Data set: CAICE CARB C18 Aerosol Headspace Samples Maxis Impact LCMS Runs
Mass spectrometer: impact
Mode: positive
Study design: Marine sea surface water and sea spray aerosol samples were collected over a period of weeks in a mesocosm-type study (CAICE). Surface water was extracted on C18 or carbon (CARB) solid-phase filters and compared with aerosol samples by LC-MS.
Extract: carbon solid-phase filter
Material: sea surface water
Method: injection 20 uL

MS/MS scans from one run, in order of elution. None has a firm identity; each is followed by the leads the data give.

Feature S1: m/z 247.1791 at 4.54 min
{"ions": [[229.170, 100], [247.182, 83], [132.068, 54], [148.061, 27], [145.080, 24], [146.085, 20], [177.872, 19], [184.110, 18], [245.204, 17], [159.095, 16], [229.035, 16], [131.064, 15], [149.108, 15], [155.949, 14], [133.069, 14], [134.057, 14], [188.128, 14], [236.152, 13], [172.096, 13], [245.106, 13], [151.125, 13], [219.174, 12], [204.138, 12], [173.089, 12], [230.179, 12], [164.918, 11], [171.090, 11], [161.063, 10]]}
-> Ion formula probably C15H23N2O+.
Peak formulas, by exact mass: 247.182 = C15H23N2O+ precursor; 229.170 = C15H21N2+ loss of H2O; 204.138 = C13H18NO+ loss of C2H5N; 184.110 = C13H14N+ loss of C2H9NO; 151.125 = C9H15N2+ loss of C6H8O; 149.108 = C9H13N2+ loss of C6H10O

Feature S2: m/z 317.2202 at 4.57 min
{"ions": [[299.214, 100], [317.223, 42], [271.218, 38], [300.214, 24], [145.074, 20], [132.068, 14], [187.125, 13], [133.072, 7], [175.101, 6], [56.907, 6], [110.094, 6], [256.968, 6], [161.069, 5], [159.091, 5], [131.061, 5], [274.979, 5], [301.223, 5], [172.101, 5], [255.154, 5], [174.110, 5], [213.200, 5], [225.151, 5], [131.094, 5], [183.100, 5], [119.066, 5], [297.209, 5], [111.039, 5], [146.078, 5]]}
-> Ion C19H29N2O2+, likely [M+H]+ of C19H28N2O2; structure open. A better scan would help confirm this.
Peak formulas, by exact mass: 317.223 = C19H29N2O2+ precursor; 299.214 = C19H27N2O+ loss of H2O; 271.218 = C18H27N2+ loss of CH2O2; 159.091 = C10H11N2+ loss of C9H18O2; 131.061 = C8H7N2+ loss of C11H22O2
Chance of each structure for C19H28N2O2 [M+H]+: O=C(O)CCCCCCCCCCCc1nc2ccccc2[nH]1 (in silico): 0.19; none of these: 0.81

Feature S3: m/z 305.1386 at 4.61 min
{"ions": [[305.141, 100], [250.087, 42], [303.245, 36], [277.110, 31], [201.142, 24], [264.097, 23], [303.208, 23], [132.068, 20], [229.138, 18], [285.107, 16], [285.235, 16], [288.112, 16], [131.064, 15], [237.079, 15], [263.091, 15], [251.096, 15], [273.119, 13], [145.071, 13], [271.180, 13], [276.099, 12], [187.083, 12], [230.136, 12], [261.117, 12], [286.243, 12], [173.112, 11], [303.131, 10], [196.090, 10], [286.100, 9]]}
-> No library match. No formula scored well. Mass differences fit NH3 to 288.112, C2H4 to 277.110, C3H6 to 263.091, C5H8 to 237.079.
